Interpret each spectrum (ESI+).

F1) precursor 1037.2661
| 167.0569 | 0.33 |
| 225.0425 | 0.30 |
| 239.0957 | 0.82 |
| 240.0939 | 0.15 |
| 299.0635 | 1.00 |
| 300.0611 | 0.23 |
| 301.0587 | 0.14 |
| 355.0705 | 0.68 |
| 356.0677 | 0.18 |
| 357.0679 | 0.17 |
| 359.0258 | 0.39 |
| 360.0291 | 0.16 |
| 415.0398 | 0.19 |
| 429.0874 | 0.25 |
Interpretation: Likely siloxane background ion. Confidence 0.95. Retention time: 521 s.

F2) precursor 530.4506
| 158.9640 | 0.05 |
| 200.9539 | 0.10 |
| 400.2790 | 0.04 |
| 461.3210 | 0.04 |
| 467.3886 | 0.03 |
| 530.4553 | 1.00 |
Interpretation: Tentative composition C32H61NNaO3+. This ion alone may not settle the call. Retention time: 524 s.

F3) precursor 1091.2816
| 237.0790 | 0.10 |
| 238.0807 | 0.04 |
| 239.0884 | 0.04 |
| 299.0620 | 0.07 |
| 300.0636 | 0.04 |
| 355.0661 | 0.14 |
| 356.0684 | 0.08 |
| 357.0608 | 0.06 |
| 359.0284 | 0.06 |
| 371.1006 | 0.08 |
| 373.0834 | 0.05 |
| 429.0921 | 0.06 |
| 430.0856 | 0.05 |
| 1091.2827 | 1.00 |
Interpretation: Likely siloxane background ion. Confidence 0.95. Retention time: 541 s.

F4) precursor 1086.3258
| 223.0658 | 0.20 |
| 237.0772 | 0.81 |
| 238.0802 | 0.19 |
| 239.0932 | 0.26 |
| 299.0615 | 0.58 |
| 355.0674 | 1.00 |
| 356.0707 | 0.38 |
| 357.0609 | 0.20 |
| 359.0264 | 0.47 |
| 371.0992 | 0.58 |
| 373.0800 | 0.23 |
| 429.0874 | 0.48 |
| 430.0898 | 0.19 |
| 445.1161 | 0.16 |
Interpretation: Likely siloxane background ion. Confidence 0.95. Retention time: 545 s.

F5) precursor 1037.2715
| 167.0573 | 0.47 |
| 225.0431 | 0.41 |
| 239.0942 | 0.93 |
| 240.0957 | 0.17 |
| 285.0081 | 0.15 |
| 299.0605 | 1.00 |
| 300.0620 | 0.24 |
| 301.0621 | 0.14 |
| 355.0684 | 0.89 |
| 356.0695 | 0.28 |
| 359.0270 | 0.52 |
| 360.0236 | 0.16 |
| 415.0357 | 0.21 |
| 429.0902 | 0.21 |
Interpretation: Likely siloxane background ion. Confidence 0.95. Retention time: 553 s.

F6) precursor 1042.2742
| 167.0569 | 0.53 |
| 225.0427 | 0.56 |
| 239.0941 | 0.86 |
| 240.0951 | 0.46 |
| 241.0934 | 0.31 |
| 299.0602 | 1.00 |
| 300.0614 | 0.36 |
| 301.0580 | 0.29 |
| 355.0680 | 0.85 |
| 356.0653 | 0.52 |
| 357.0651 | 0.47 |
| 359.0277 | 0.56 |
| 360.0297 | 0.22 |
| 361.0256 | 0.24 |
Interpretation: Likely siloxane background ion. Confidence 0.95. Retention time: 554 s.

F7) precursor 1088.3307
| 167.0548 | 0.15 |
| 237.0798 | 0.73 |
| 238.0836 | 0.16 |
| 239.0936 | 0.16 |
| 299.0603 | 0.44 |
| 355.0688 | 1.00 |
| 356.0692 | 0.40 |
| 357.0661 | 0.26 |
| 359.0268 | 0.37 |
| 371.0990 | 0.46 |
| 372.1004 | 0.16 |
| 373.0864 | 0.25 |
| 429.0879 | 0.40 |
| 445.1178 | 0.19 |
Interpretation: Likely siloxane background ion. Confidence 0.95. Retention time: 555 s.

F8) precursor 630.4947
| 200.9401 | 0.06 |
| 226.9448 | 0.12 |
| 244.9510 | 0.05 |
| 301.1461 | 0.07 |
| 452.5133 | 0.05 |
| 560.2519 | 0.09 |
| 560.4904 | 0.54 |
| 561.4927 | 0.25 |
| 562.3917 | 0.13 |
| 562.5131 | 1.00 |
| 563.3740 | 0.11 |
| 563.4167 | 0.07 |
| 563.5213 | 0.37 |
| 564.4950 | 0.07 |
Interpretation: Likely inorganic or metal-containing ion. This scan alone may not settle the call. Confidence 0.74. Retention time: 575 s.

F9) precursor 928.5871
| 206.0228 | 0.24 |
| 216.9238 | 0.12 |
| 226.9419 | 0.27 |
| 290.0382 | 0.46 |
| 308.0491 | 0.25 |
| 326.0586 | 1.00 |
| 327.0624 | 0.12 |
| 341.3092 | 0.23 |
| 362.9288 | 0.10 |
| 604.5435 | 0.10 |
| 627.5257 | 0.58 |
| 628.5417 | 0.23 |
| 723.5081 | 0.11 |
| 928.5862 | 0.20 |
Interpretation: Tentative composition C49H87NO13P+. Confidence 0.76. Retention time: 575 s.
Fragment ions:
  928.5862 C49H87NO13P+ (precursor)
  723.5081 C41H71O10+
  628.5417 C37H75NO4P+
  341.3092 C24H39N+•

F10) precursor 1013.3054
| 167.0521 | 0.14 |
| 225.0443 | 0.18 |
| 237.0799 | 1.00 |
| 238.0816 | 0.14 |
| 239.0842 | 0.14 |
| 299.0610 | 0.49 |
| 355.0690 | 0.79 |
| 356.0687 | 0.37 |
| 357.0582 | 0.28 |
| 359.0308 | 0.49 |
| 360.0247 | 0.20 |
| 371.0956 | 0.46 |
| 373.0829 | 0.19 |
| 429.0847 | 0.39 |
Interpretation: Likely siloxane background ion. Confidence 0.95. Retention time: 598 s.

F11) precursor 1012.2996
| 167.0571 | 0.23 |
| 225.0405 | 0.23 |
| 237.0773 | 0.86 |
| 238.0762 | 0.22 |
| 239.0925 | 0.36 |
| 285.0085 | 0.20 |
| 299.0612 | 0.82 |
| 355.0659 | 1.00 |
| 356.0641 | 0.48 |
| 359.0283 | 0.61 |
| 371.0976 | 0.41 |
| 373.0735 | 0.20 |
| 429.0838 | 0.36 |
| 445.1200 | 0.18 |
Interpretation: Likely siloxane background ion. Confidence 0.95. Retention time: 599 s.

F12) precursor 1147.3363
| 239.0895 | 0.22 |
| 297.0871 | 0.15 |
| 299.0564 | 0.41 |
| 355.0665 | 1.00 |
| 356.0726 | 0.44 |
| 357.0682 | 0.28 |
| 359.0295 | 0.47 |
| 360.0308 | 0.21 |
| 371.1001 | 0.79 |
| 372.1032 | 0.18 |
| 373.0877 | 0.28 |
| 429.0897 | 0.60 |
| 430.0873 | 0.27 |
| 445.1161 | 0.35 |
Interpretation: Likely siloxane background ion. Confidence 0.95. Retention time: 611 s.

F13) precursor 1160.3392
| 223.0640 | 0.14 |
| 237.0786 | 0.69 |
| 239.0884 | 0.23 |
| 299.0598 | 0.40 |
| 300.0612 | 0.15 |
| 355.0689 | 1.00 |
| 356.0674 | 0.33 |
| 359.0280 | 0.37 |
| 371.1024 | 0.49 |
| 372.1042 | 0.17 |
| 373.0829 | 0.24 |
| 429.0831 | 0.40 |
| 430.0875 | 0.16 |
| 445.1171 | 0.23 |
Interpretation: Likely siloxane background ion. Confidence 0.95. Retention time: 683 s.

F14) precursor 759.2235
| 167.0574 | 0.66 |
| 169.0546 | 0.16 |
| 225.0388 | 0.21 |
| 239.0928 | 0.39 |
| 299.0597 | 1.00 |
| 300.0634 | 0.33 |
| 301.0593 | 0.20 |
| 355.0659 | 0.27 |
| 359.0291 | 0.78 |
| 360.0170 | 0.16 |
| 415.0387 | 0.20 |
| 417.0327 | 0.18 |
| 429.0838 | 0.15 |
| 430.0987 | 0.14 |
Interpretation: Likely siloxane background ion. Confidence 0.95. Retention time: 795 s.

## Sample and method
Source given for the study: animalia
Acquired on: maXis
Preparation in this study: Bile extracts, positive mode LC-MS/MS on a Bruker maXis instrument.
Method: positive mode LC-MS/MS, maXis
Material: bile
Dataset: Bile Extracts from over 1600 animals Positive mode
